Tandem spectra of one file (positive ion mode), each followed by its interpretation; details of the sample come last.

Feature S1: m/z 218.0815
218.0814 : 100 "C12H12NO3+ precursor", 201.1125 : 28, 201.1029 : 27, 201.0653 : 27, 200.2011 : 37, 200.0705 : 62 "C12H10NO2+ loss of H2O", 191.1187 : 23, 190.0860 : 37 "C11H12NO2+ loss of CO", 176.0706 : 58 "C10H10NO2+ loss of C2H2O", 175.0868 : 70, 173.0806 : 30, 172.0759 : 47 "C11H10NO+ loss of CH2O2", 155.0702 : 54, 144.0809 : 50 "C10H10N+ loss of C2H2O3", 111.0440 : 32 "C6H7O2+ loss of C6H5NO", 109.1012 : 32, 108.0446 : 30 "C6H6NO+ loss of C6H6O2", 106.0861 : 24, 95.0856 : 37, 95.0493 : 29 "C6H7O+ loss of C6H5NO2", 94.0653 : 27 "C6H8N+ loss of C6H4O3", 88.0757 : 34, 83.0494 : 30 "C5H7O+ loss of C7H5NO2", 82.9451 : 44, 81.0531 : 21, 81.0337 : 58 "C5H5O+ loss of C7H7NO2", 80.0497 : 43 "C5H6N+ loss of C7H6O3", 79.0546 : 28 "C6H7+ loss of C6H5NO3", 66.9405 : 20, 61.0817 : 19, 57.0339 : 19 "C3H5O+ loss of C9H7NO2"
ID: Ion formula probably C12H12NO3+. Retention 2.8 min.

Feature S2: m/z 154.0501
149.9616 : 3, 138.0551 : 3, 137.0965 : 3, 137.0711 : 7, 136.0758 : 18, 136.0394 : 4, 131.9508 : 3, 130.0170 : 4, 127.0583 : 7, 126.0551 : 85 "C6H8NO2+ loss of CO", 125.0711 : 27, 113.9638 : 4, 111.0441 : 4, 109.1012 : 7, 109.0648 : 3, 109.0479 : 9, 109.0285 : 8 "C6H5O2+ loss of CH3NO", 108.0808 : 9, 108.0445 : 100 "C6H6NO+ loss of CH2O2", 107.0605 : 7, 102.0220 : 3, 98.9846 : 3, 98.0602 : 5 "C5H8NO+ loss of C2O2", 96.0809 : 3, 95.0856 : 5, 83.0494 : 5 "C5H7O+ loss of C2HNO2", 81.0701 : 4, 81.0338 : 9 "C5H5O+ loss of C2H3NO2", 80.0498 : 15 "C5H6N+ loss of C2H2O3", 72.0811 : 14, 68.0498 : 3, 67.0546 : 5 "C5H7+ loss of C2HNO3", 59.0735 : 8, 58.0657 : 16, 57.0704 : 4, 51.9405 : 3
ID: Ion C7H8NO3+, likely [M+H]+ of C7H7NO3; structure open. Retention 2.8 min.

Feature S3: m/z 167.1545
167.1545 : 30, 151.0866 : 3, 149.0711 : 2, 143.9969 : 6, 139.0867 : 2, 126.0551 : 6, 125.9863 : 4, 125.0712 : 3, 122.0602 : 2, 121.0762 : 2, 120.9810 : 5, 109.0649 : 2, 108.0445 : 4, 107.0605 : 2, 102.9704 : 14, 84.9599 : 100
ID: Ion formula probably C10H19N2+. This spectrum alone may not be enough to confirm it. Much of the strong signal is not assigned to this ion. Retention 2.8 min.

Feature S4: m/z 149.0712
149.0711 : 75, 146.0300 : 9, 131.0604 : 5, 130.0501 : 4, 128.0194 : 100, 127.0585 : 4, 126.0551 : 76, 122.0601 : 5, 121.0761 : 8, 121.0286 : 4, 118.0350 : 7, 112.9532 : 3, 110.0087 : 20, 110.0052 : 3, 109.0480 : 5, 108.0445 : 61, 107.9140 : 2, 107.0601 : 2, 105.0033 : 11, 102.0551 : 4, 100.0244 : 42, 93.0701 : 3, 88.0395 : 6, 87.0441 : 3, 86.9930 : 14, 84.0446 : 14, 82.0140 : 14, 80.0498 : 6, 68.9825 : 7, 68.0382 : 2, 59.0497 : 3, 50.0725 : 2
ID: Ion formula probably C8H9N2O+. A better scan would help confirm this. Much of the strong signal is not assigned to this ion. Retention 2.8 min.

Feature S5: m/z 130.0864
130.0864 : 100 "C6H12NO2+ precursor", 113.9638 : 14, 113.0598 : 15 "C6H9O2+ loss of NH3", 112.1119 : 5, 112.0758 : 45 "C6H10NO+ loss of H2O", 107.9505 : 9, 106.9633 : 9, 102.0914 : 10 "C5H12NO+ loss of CO", 101.1074 : 6, 97.0077 : 16, 95.0492 : 10 "C6H7O+ loss of H2O + NH3", 94.0652 : 10 "C6H8N+ loss of 2 H2O", 88.9527 : 44, 88.1122 : 9, 88.0758 : 26 "C4H10NO+ loss of C2H2O", 87.9930 : 5, 87.0041 : 18, 86.0603 : 8 "C4H8NO+ loss of C2H4O", 85.0649 : 13 "C5H9O+ loss of CH3NO", 84.0809 : 74 "C5H10N+ loss of CH2O2", 84.0446 : 28 "C4H6NO+ loss of C2H6O", 83.0493 : 14 "C5H7O+ loss of CH5NO", 82.0653 : 8 "C5H8N+ loss of CH4O2", 77.0226 : 5, 74.0967 : 19 "C4H12N+ loss of C2O2", 74.0604 : 9 "C3H8NO+ loss of C3H4O", 72.0447 : 6 "C3H6NO+ loss of C3H6O", 71.0495 : 8 "C4H7O+ loss of C2H5NO", 70.0655 : 8 "C4H8N+ loss of C2H4O2", 69.0338 : 5 "C4H5O+ loss of C2H7NO", 67.0546 : 21 "C5H7+ loss of CH5NO2", 60.0449 : 5 "C2H6NO+ loss of C4H6O", 58.0657 : 6 "C3H8N+ loss of C3H4O2", 57.0340 : 12 "C3H5O+ loss of C3H7NO", 56.0500 : 8 "C3H6N+ loss of C3H6O2", 55.0547 : 5 "C4H7+ loss of C2H5NO2"
ID: Ion C6H12NO2+, likely [M+H]+ of C6H11NO2; structure open. Retention 2.8 min.

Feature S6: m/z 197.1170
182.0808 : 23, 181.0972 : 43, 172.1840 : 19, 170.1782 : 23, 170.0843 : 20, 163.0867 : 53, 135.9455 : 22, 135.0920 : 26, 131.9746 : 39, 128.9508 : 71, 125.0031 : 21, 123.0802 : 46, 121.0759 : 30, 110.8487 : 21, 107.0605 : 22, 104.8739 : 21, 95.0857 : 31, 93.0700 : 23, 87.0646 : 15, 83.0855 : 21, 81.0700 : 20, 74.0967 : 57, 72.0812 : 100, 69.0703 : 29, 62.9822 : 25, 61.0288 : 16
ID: Ion formula probably C11H17O3+. A better scan would help confirm this. Much of the strong signal is not assigned to this ion. Retention 2.9 min.

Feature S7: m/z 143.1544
143.1544 : 16 "C8H19N2+ precursor", 127.0389 : 5, 126.0916 : 3, 126.0550 : 12, 125.0710 : 3, 125.0235 : 13, 121.9663 : 4, 120.0238 : 3, 116.9720 : 3, 115.1230 : 2, 115.1186 : 6, 114.9641 : 3, 114.1153 : 87, 109.0287 : 5, 102.9703 : 10, 102.0549 : 4, 101.1155 : 4, 100.1121 : 100 "C6H14N+ loss of C2H5N", 99.0441 : 14, 98.0965 : 6 "C6H12N+ loss of C2H7N", 98.0602 : 28, 97.0285 : 5, 96.0444 : 9, 95.0604 : 2, 86.0965 : 3, 85.0762 : 7 "C4H9N2+ loss of C4H10", 85.0286 : 5, 84.9599 : 70, 84.0445 : 8, 81.0338 : 4, 80.0498 : 3, 72.0811 : 23 "C4H10N+ loss of C4H9N", 71.0495 : 6, 70.0655 : 6 "C4H8N+ loss of C4H11N", 58.0656 : 3, 55.0548 : 5 "C4H7+ loss of C4H12N2"
ID: Ion C8H19N2+, likely [M+H]+ of C8H18N2; structure open. Retention 2.9 min.

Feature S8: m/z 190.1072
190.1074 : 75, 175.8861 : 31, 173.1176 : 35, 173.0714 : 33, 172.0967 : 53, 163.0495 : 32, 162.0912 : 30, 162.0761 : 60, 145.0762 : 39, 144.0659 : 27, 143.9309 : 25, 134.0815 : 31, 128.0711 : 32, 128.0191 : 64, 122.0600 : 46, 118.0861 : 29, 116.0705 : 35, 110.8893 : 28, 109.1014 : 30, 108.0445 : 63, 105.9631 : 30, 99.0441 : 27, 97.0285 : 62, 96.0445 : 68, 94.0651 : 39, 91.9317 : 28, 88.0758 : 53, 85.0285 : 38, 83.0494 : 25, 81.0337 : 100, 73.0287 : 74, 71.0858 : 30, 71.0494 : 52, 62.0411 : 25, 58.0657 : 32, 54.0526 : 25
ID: Precursor loses H2O to 172.0967, C2H4 to 162.0761, C3H9NO2 to 99.0441, C5H8O4 to 58.0657. Ranked ion formulas (unconfirmed): C8H16NO4+ (score 0.78, explains 73%). Top candidate: [M+H]+ of C8H15NO4. Assuming C8H16NO4+: main product ions: 172.0967 C8H14NO3+, 162.0761 C6H12NO4+, 144.0659 C6H10NO3+, 134.0815 C5H12NO3+, 128.0711 C6H10NO2+, 122.0600 C7H8NO+, 118.0861 C5H12NO2+, 116.0705 C5H10NO2+, 108.0445 C6H6NO+, 99.0441 C5H7O2+, 97.0285 C5H5O2+, 96.0445 C5H6NO+, 94.0651 C6H8N+, 88.0758 C4H10NO+, 85.0285 C4H5O2+, 83.0494 C5H7O+, 81.0337 C5H5O+, 73.0287 C3H5O2+, 71.0858 C5H11+, 71.0494 C4H7O+, 58.0657 C3H8N+. Retention 2.9 min.

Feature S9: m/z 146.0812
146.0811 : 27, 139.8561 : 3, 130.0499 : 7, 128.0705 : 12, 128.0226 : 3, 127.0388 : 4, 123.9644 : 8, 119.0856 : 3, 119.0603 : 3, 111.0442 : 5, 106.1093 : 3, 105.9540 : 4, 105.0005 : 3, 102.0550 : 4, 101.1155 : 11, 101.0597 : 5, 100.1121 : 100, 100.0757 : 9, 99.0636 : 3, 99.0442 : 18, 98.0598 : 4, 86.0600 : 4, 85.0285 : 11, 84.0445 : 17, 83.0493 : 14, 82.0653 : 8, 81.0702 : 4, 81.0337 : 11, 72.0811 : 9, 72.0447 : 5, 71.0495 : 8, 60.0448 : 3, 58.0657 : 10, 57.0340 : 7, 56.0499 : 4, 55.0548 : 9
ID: The ion is C6H12NO3+. Retention 2.9 min.

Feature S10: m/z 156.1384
125.0027 : 11, 114.0914 : 4 "C6H12NO+ loss of C3H6", 113.1074 : 7, 112.0757 : 3, 111.0443 : 5, 110.0600 : 2, 106.9921 : 9, 98.0965 : 3, 97.0649 : 3, 97.0077 : 3, 78.9973 : 2, 73.0845 : 4, 72.0812 : 100 "C4H10N+ loss of C5H8O", 58.0657 : 2, 57.0704 : 18 "C4H9+ loss of C5H9NO", 55.0548 : 4
ID: Ion C9H18NO+, likely [M+H]+ of C9H17NO; structure open. Retention 2.9 min.

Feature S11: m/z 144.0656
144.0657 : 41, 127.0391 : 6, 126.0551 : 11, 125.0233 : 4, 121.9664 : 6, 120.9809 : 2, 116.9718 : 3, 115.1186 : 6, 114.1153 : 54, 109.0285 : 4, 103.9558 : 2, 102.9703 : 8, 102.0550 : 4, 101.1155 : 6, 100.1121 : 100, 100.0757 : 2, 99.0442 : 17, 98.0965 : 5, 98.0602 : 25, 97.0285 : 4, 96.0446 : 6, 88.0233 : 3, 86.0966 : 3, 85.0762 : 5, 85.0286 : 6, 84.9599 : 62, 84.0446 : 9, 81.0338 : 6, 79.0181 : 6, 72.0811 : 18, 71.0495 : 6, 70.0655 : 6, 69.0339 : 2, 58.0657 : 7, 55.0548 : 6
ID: The ion is C6H10NO3+. A better scan would help confirm this. Much of the strong signal is not assigned to this ion. Retention 3.0 min.

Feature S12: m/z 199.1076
199.1076 : 70 "C9H15N2O3+ precursor", 181.1224 : 14, 181.0971 : 36 "C9H13N2O2+ loss of H2O", 181.0859 : 21, 171.0917 : 17, 170.1777 : 25, 170.0841 : 45, 163.1478 : 16, 163.0866 : 56 "C9H11N2O+ loss of 2 H2O", 158.9612 : 18, 156.1384 : 37, 154.1230 : 20, 146.9615 : 25, 136.0760 : 15 "C8H10NO+ loss of CH5NO2", 135.9454 : 18, 135.0915 : 19 "C8H11N2+ loss of CH2O2 + H2O", 133.0763 : 16 "C8H9N2+ loss of CH6O3", 131.9745 : 30, 128.9508 : 58, 125.0025 : 14, 123.0806 : 34 "C8H11O+ loss of CH4N2O2", 121.1014 : 23, 121.0761 : 28 "C7H9N2+ loss of C2H6O3", 111.0807 : 18 "C7H11O+ loss of C2H4N2O2", 107.0855 : 14 "C8H11+ loss of CH4N2O3", 97.0649 : 28 "C6H9O+ loss of C3H6N2O2", 95.0856 : 31 "C7H11+ loss of C2H4N2O3", 93.0699 : 15 "C7H9+ loss of C2H6N2O3", 85.0286 : 22 "C4H5O2+ loss of C5H10N2O", 81.0700 : 21 "C6H9+ loss of C3H6N2O3", 74.0967 : 26 "C4H12N+ loss of C5H3NO3", 72.0811 : 100 "C4H10N+ loss of C5H5NO3", 71.0496 : 31 "C4H7O+ loss of C5H8N2O2", 69.0701 : 16 "C5H9+ loss of C4H6N2O3", 62.9822 : 29, 57.0339 : 18 "C3H5O+ loss of C6H10N2O2"
ID: Ion C9H15N2O3+, likely [M+H]+ of C9H14N2O3; structure open. A better scan would help confirm this. Retention 3.0 min.
Structure candidates for C9H14N2O3 [M+H]+, most likely first: Metharbital, CCC1(CC)C(=O)NC(=O)N(C)C1=O 0.36; something else 0.64

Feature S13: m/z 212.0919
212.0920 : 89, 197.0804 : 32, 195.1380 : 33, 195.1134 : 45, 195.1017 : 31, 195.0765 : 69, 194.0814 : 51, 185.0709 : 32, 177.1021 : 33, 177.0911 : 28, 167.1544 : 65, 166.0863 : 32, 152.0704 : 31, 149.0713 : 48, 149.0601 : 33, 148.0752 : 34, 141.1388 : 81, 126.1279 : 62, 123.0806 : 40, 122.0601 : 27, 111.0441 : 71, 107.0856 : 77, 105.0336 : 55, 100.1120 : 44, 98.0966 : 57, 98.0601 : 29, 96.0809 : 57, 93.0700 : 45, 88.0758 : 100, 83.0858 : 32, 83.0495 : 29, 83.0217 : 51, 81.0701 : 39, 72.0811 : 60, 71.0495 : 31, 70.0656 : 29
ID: Precursor loses H2O to 194.0814, CH2O2 to 166.0863, C2H4O2 to 152.0704, CH2O2 + H2O to 148.0752. Fragments with one fitting formula: 152.0704 C8H10NO2+, 123.0806 C8H11O+, 122.0601 C7H8NO+, 111.0441 C6H7O2+, 107.0856 C8H11+, 98.0966 C6H12N+, 98.0601 C5H8NO+, 96.0809 C6H10N+, 93.0700 C7H9+, 88.0758 C4H10NO+, 83.0858 C6H11+, 83.0495 C5H7O+, 81.0701 C6H9+, 72.0811 C4H10N+, 71.0495 C4H7O+, 70.0656 C4H8N+. Possible markers: 70.0656 (proline immonium). Retention 3.0 min.

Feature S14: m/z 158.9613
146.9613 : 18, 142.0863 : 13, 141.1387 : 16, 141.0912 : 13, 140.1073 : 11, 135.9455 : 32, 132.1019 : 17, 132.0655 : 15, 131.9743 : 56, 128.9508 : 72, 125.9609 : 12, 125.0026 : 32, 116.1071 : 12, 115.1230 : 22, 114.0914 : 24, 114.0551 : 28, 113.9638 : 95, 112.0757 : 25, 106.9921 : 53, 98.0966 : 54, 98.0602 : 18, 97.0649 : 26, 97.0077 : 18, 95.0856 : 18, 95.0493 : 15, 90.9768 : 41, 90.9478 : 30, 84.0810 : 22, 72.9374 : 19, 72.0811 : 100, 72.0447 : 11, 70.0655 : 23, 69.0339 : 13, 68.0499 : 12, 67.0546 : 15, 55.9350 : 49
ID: Reads as inorganic or metal-containing ion. Retention 3.0 min.

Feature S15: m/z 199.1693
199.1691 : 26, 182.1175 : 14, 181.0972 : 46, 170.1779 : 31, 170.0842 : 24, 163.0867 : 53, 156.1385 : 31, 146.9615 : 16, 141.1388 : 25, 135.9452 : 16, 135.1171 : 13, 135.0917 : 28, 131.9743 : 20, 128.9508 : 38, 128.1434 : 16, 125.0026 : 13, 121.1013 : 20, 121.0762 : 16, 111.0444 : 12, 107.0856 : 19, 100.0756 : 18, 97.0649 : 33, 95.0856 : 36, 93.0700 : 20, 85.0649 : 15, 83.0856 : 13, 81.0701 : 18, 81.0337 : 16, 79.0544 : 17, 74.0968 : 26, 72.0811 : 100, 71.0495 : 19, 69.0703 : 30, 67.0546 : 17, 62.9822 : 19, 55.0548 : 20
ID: Ion C12H23O2+, likely [M+H]+ of C12H22O2; structure open. Retention 3.0 min.

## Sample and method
Source: Homo sapiens
Mass spectrometer: Q Exactive
Material: human milk
Keywords: Human milk, Breastmilk
